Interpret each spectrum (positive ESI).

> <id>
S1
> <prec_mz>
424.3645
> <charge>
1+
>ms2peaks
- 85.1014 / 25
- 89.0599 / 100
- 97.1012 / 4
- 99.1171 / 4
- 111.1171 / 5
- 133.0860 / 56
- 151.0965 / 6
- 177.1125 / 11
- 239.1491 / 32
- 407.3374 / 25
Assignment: [M+NH4]+ of C22H46O6; probably Laureth-5, CCCCCCCCCCCCOCCOCCOCCOCCOCCO or a near isomer. Class: Organooxygen compounds. Elutes at 6.3 min.
Annotated peaks: 407.3374: C22H47O6+ loss of NH3 | 239.1491: C10H23O6+ | 151.0965: C6H15O4+ | 111.1171: C8H15+ | 99.1171: C7H15+ | 97.1012: C7H13+ | 85.1014: C6H13+
Candidates for C22H46O6 [M+NH4]+, with the chance of each: Laureth-5, CCCCCCCCCCCCOCCOCCOCCOCCOCCO, p=81% | other, p=19%

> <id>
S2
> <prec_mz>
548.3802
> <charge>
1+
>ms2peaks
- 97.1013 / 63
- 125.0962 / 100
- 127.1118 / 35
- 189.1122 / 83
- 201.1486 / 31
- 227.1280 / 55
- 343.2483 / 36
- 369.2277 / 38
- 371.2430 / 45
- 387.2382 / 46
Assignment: Ion formula probably C28H54NO9+. Elutes at 6.3 min.
Annotated peaks: 387.2382: C20H35O7+ | 371.2430: C20H35O6+ | 343.2483: C19H35O5+ | 227.1280: C12H19O4+ | 201.1486: C11H21O3+ | 189.1122: C9H17O4+ | 127.1118: C8H15O+ | 125.0962: C8H13O+ | 97.1013: C7H13+

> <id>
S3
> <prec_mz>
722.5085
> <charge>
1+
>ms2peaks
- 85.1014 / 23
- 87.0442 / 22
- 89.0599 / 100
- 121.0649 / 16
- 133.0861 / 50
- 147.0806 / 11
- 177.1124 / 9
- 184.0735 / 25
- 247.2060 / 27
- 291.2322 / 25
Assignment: Likely formula C37H68O12 ([M+NH4]+, ion C37H72NO12+). Elutes at 6.3 min.
Annotated peaks: 291.2322: C19H31O2+ | 247.2060: C17H27O+ | 184.0735: C9H12O4+• | 177.1124: C8H17O4+ | 147.0806: C10H11O+ | 133.0861: C6H13O3+ | 121.0649: C8H9O+ | 89.0599: C4H9O2+ | 87.0442: C4H7O2+ | 85.1014: C6H13+
Candidates for C37H68O12 [M+NH4]+, with the chance of each: CCCCCCCCCc1ccc(OCCOCCOCCOCCOCCOCCOCCOCCOCCOCCOCCO)cc1, p=26% | CCCCCCC(C)(C)c1ccc(OCCOCCOCCOCCOCCOCCOCCOCCOCCOCCOCCO)cc1, p=8% | other, p=66%

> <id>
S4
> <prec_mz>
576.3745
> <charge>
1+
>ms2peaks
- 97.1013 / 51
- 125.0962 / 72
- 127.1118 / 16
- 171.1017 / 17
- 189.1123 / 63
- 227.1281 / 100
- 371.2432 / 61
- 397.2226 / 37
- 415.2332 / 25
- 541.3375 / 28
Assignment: Ion formula probably C29H54NO10+. Elutes at 6.3 min.
Annotated peaks: 541.3375: C29H49O9+ loss of H2O + NH3 | 415.2332: C21H35O8+ | 371.2432: C20H35O6+ | 227.1281: C12H19O4+ | 189.1123: C9H17O4+ | 171.1017: C9H15O3+ | 127.1118: C8H15O+ | 125.0962: C8H13O+ | 97.1013: C7H13+

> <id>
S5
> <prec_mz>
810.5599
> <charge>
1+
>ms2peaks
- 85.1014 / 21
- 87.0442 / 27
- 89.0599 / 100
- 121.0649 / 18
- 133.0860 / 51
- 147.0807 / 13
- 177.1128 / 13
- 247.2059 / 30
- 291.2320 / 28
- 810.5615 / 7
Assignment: Tentatively CCCCCCCCCc1ccc(OCCOCCOCCOCCOCCOCCOCCOCCOCCOCCOCCOCCOCCO)cc1 or a related isomer (C41H76O14, [M+NH4]+). Elutes at 6.3 min.
Annotated peaks: 810.5615: precursor | 291.2320: C19H31O2+ | 247.2059: C17H27O+ | 177.1128: C8H17O4+ | 147.0807: C10H11O+ | 133.0860: C6H13O3+ | 121.0649: C8H9O+ | 89.0599: C4H9O2+ | 87.0442: C4H7O2+ | 85.1014: C6H13+
Candidates for C41H76O14 [M+NH4]+, with the chance of each: CCCCCCCCCc1ccc(OCCOCCOCCOCCOCCOCCOCCOCCOCCOCCOCCOCCOCCO)cc1, p=23% | CCCCCCC(C)(C)c1ccc(OCCOCCOCCOCCOCCOCCOCCOCCOCCOCCOCCOCCOCCO)cc1, p=5% | CCC(C)CCC(CC)c1ccc(OCCOCCOCCOCCOCCOCCOCCOCCOCCOCCOCCOCCOCCO)cc1, p=5% | CCCCCC(C)(CC)c1ccc(OCCOCCOCCOCCOCCOCCOCCOCCOCCOCCOCCOCCOCCO)cc1, p=3% | other, p=64%

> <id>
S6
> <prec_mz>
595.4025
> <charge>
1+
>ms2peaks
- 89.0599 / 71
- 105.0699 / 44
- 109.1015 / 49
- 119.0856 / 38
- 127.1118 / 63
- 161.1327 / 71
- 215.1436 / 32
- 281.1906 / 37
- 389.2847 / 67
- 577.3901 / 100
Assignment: Losses from the precursor: H2O to 577.3901. Fragments with one fitting formula: 161.1327 C12H17+, 127.1118 C8H15O+, 119.0856 C9H11+, 109.1015 C8H13+, 105.0699 C8H9+, 89.0599 C4H9O2+. No confident formula. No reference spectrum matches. Elutes at 6.3 min.

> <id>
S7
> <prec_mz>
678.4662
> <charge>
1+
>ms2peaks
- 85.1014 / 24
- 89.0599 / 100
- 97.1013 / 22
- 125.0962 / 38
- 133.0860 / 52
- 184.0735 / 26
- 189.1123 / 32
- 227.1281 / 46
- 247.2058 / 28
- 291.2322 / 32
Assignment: Fragments with one fitting formula: 133.0860 C6H13O3+, 125.0962 C8H13O+, 97.1013 C7H13+, 89.0599 C4H9O2+, 85.1014 C6H13+. No confident formula. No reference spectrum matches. Elutes at 6.3 min.

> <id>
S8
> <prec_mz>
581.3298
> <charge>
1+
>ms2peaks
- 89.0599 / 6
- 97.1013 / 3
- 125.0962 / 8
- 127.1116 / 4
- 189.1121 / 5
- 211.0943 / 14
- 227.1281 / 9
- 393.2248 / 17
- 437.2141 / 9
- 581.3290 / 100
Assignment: Ion formula probably C29H50NaO10+. Elutes at 6.3 min.
Annotated peaks: 581.3290: precursor | 437.2141: C21H34NaO8+ | 393.2248: C20H34NaO6+ | 227.1281: C12H19O4+ | 211.0943: C9H16NaO4+ | 189.1121: C9H17O4+ | 127.1116: C8H15O+ | 125.0962: C8H13O+ | 97.1013: C7H13+ | 89.0599: C4H9O2+

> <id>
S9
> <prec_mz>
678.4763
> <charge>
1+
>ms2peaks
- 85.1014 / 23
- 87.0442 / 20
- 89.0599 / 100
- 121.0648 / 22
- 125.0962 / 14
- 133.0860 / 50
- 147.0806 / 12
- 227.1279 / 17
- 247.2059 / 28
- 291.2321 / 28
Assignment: Tentatively CCCCCCCCCc1ccc(OCCOCCOCCOCCOCCOCCOCCOCCOCCOCCO)cc1 or a related isomer (C35H64O11, [M+NH4]+). Elutes at 6.3 min.
Annotated peaks: 291.2321: C19H31O2+ | 247.2059: C17H27O+ | 227.1279: C12H19O4+ | 147.0806: C10H11O+ | 133.0860: C6H13O3+ | 125.0962: C8H13O+ | 121.0648: C8H9O+ | 89.0599: C4H9O2+ | 87.0442: C4H7O2+ | 85.1014: C6H13+
Candidates for C35H64O11 [M+NH4]+, with the chance of each: CCCCCCCCCc1ccc(OCCOCCOCCOCCOCCOCCOCCOCCOCCOCCO)cc1, p=17% | CCCCCCC(C)(C)c1ccc(OCCOCCOCCOCCOCCOCCOCCOCCOCCOCCO)cc1, p=14% | CC(C)CC(C)CC(C)c1ccc(OCCOCCOCCOCCOCCOCCOCCOCCOCCOCCO)cc1, p=6% | other, p=63%

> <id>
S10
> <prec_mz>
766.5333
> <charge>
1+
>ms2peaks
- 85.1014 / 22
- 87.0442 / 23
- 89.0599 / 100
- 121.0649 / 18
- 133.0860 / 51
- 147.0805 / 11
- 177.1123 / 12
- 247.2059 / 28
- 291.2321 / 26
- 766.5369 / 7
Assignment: Tentatively CCCCCCCCCc1ccc(OCCOCCOCCOCCOCCOCCOCCOCCOCCOCCOCCOCCO)cc1 or a related isomer (C39H72O13, [M+NH4]+). Elutes at 6.3 min.
Annotated peaks: 766.5369: precursor | 291.2321: C19H31O2+ | 247.2059: C17H27O+ | 177.1123: C8H17O4+ | 147.0805: C10H11O+ | 133.0860: C6H13O3+ | 121.0649: C8H9O+ | 89.0599: C4H9O2+ | 87.0442: C4H7O2+ | 85.1014: C6H13+
Candidates for C39H72O13 [M+NH4]+, with the chance of each: CCCCCCCCCc1ccc(OCCOCCOCCOCCOCCOCCOCCOCCOCCOCCOCCOCCO)cc1, p=33% | CCCCCCC(C)(C)c1ccc(OCCOCCOCCOCCOCCOCCOCCOCCOCCOCCOCCOCCO)cc1, p=4% | other, p=63%

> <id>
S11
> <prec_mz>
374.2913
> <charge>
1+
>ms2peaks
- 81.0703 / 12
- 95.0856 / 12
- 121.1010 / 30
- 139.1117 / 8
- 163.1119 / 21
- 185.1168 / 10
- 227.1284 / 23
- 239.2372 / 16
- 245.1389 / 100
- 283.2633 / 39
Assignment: Likely formula C20H36O5 ([M+NH4]+, ion C20H40NO5+). Elutes at 6.4 min.
Annotated peaks: 283.2633: C18H35O2+ loss of C2H5NO3 | 245.1389: C12H21O5+ | 239.2372: C16H31O+ | 185.1168: C10H17O3+ | 163.1119: C11H15O+ | 139.1117: C9H15O+ | 121.1010: C9H13+ | 95.0856: C7H11+ | 81.0703: C6H9+

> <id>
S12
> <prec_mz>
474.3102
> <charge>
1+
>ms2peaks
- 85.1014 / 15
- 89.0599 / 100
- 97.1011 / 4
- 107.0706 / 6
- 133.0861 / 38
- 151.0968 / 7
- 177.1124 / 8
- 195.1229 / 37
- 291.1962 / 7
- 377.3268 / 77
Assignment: Tentatively CCCCCCCCCCCCCOCCOCCOCCOCCOS(=O)(=O)O or a related isomer (C21H44O8S, [M+NH4]+). Class: Organic sulfuric acids and derivatives. Elutes at 6.4 min.
Annotated peaks: 377.3268: C21H45O5+ loss of H3NO3S | 195.1229: C8H19O5+ | 177.1124: C8H17O4+ | 151.0968: C6H15O4+ | 133.0861: C6H13O3+ | 107.0706: C4H11O3+ | 89.0599: C4H9O2+ | 85.1014: C6H13+
Candidates for C21H44O8S [M+NH4]+, with the chance of each: CCCCCCCCCCCCCOCCOCCOCCOCCOS(=O)(=O)O, p=63% | other, p=37%

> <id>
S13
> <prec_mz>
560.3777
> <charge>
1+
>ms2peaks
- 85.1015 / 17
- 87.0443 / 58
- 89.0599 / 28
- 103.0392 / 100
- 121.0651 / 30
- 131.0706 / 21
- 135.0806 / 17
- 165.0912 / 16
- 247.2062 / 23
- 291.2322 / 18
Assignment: Ion formula probably C29H54NO9+. A better scan would help confirm this. Elutes at 6.4 min.
Annotated peaks: 291.2322: C19H31O2+ | 247.2062: C17H27O+ | 165.0912: C10H13O2+ | 135.0806: C9H11O+ | 131.0706: C6H11O3+ | 121.0651: C8H9O+ | 103.0392: C4H7O3+ | 89.0599: C4H9O2+ | 87.0443: C4H7O2+ | 85.1015: C6H13+
Candidates for C29H50O9 [M+NH4]+, with the chance of each: CCCCCCCCCc1ccc(OCCOCCOCCOCCOCCOCCOCC(=O)O)cc1, p=22% | CCC(C)CCC(CC)c1ccc(OCCOCCOCCOCCOCCOCCOCC(=O)O)cc1, p=5% | other, p=73%

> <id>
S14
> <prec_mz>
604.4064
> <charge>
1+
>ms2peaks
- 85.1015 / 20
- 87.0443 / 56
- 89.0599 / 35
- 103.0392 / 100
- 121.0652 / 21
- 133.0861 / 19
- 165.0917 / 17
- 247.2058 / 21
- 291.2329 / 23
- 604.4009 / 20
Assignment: Tentatively CCCCCCCCCc1ccc(OCCOCCOCCOCCOCCOCCOCCOCC(=O)O)cc1 or a related isomer (C31H54O10, [M+NH4]+). Class: Phenol ethers. Elutes at 6.4 min.
Annotated peaks: 604.4009: precursor | 291.2329: C19H31O2+ | 247.2058: C17H27O+ | 165.0917: C10H13O2+ | 133.0861: C6H13O3+ | 121.0652: C8H9O+ | 103.0392: C4H7O3+ | 89.0599: C4H9O2+ | 87.0443: C4H7O2+ | 85.1015: C6H13+
Candidates for C31H54O10 [M+NH4]+, with the chance of each: CCCCCCCCCc1ccc(OCCOCCOCCOCCOCCOCCOCCOCC(=O)O)cc1, p=39% | CCC(C)CCC(CC)c1ccc(OCCOCCOCCOCCOCCOCCOCCOCC(=O)O)cc1, p=5% | CCCCCCC(C)(C)c1ccc(OCCOCCOCCOCCOCCOCCOCCOCC(=O)O)cc1 (in silico), p=3% | other, p=53%

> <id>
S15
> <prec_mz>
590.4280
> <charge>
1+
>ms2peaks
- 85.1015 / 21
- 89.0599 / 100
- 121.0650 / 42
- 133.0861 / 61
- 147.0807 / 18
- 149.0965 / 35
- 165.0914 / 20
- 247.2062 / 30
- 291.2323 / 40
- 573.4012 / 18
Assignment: Tentatively CCCCCCCCCc1ccc(OCCOCCOCCOCCOCCOCCOCCOCCO)cc1 or a related isomer (C31H56O9, [M+NH4]+). Class: Phenol ethers. Elutes at 6.4 min.
Annotated peaks: 573.4012: C31H57O9+ loss of NH3 | 291.2323: C19H31O2+ | 247.2062: C17H27O+ | 165.0914: C10H13O2+ | 149.0965: C10H13O+ | 147.0807: C10H11O+ | 121.0650: C8H9O+ | 85.1015: C6H13+
Candidates for C31H56O9 [M+NH4]+, with the chance of each: CCCCCCCCCc1ccc(OCCOCCOCCOCCOCCOCCOCCOCCO)cc1, p=30% | CCCCCCC(C)(C)c1ccc(OCCOCCOCCOCCOCCOCCOCCOCCO)cc1, p=20% | other, p=50%

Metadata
Study organism: Homo sapiens
Instrument: Q Exactive
Preparation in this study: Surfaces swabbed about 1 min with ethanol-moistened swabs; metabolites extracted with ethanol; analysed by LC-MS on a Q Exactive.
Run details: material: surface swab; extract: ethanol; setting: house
Title: Homechem LCMS data
